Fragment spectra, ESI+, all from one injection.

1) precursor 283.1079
strong (>30%): 283.107 [C16H15N2O3+ (precursor)]
medium (5-30%): 84.960 239.081 [C14H11N2O2+ loss of C2H4O] 267.076 [C15H11N2O3+ loss of CH4] 268.084 [C15H12N2O3+•]
weak (<5%): 71.024 [C2H3N2O+] 89.060 114.971 133.086 156.981 211.086 [C13H11N2O+ loss of C3H4O2] 212.946 212.964 230.956 232.928 236.950 250.939 255.052
Annotation: Tentative composition C16H15N2O3+. RT 0.7 min.
Ranked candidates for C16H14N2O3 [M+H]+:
COc1cc2c3ccnc4c3n(c2cc1OC)C(=O)CC4, p=0.13
not listed, p=0.87

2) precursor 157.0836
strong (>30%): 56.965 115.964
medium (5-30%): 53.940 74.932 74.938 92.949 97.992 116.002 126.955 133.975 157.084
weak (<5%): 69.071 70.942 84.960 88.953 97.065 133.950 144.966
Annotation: Tentative composition C6H14NaO3+. The call may need more than this one scan. Some main peaks are unassigned, so the spectrum may be mixed. RT 1.8 min.

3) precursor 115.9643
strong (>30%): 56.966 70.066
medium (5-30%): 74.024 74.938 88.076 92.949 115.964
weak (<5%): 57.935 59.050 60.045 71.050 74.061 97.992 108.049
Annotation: Likely nickel adduct ion: NiC2H4NO+. RT 2.1 min.

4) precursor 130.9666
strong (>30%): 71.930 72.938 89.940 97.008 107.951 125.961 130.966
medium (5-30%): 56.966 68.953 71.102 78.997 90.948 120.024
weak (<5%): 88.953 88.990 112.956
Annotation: Likely inorganic or metal-containing ion. RT 2.5 min.

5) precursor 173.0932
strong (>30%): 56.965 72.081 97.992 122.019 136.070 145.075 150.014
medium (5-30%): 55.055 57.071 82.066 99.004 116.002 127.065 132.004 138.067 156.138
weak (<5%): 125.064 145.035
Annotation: Small ions: 82.066 C5H8N+, 72.081 C4H10N+, 57.071 C4H9+, 55.055 C4H7+. No confident formula. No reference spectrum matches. RT 3.3 min.

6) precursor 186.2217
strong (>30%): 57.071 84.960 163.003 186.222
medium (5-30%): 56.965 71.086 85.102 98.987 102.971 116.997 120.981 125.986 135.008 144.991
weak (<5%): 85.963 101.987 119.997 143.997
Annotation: Tentative composition C12H28N+. The call may need more than this one scan. Some main peaks are unassigned, so the spectrum may be mixed. RT 5.2 min.

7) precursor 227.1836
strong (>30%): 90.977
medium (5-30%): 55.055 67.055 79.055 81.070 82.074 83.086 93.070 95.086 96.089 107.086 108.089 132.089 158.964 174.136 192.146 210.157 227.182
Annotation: Ion formula C13H24NO2+; adduct and structure open. What was isolated is the M+1 isotope of that ion. RT 8.2 min.

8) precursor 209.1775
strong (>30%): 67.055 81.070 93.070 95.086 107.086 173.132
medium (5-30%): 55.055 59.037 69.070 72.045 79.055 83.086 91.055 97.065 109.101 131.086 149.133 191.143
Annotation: Small ions: 149.133 C11H17+. No confident formula. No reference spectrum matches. RT 8.3 min.

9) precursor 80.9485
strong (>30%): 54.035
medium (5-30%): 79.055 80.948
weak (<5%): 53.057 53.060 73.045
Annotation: No confident formula. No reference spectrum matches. RT 9.0 min.

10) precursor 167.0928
strong (>30%): 125.082 [C5H9N4+ loss of C2H2O]
medium (5-30%): 56.050 [C3H6N+] 59.061 [C2H7N2+] 83.061 [C4H7N2+ loss of C3H4N2O] 84.960 85.040 [C3H5N2O+ loss of C4H6N2] 109.076 [C6H9N2+ loss of CH2N2O] 124.087 [C6H10N3+ loss of HNCO] 125.091 126.066 [C5H8N3O+ loss of C2H3N] 150.103 167.093 [C7H11N4O+ (precursor)]
weak (<5%): 68.050 84.081 98.072 112.087 126.102 150.066 [C7H8N3O+ loss of NH3]
Annotation: C7H11N4O+; most likely C7H10N4O as [M+H]+. No structure assigned. RT 9.5 min.
Ranked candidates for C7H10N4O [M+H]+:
CC(=O)Nc1nc(C)nc(C)n1 (in silico), p=0.12
CC(=O)Nc1nnc(C)c(C)n1 (in silico), p=0.04
not listed, p=0.84

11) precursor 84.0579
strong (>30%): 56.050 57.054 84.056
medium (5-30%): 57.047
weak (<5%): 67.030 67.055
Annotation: Precursor loses HCN to 57.047. Small ions: 56.050 C3H6N+. No confident formula. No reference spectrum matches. RT 9.7 min.

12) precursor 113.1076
strong (>30%): 83.061 [C4H7N2+ loss of C2H6]
medium (5-30%): 54.035 [C3H4N+ loss of C3H9N] 60.045 70.066 [C4H8N+ loss of C2H5N] 86.060 95.061 96.081 [C6H10N+ loss of NH3] 113.107 [C6H13N2+ (precursor)]
weak (<5%): 56.050 58.066 [C3H8N+ loss of C3H5N] 59.061 68.050 69.045 70.029 71.061 72.045 72.081 85.076
Annotation: C6H13N2+; most likely C6H12N2 as [M+H]+. No structure assigned. RT 12.0 min.

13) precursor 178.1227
strong (>30%): 91.055 [C7H7+ loss of C4H9NO] 119.049 [C8H7O+ loss of C3H9N] 178.122 [C11H16NO+ (precursor)]
medium (5-30%): 58.066 [C3H8N+] 88.022 94.900 95.900 135.926 136.087 153.937 154.936 160.087
weak (<5%): 69.991 109.077 136.926 137.072 137.082 161.071
Annotation: C11H16NO+; most likely C11H15NO as [M+H]+. No structure assigned. This scan alone may not settle the call. RT 12.1 min.

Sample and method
Acquired on: Q Exactive Plus
Study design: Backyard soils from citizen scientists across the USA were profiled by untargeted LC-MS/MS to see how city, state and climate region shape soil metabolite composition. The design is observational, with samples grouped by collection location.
Setting: city: Etters
Material: backyard soil
Extract: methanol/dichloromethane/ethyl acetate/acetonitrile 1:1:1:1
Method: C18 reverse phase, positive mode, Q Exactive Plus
State: PA
Dataset: Universtiy of Oklahoma USA soils 2019
MassIVE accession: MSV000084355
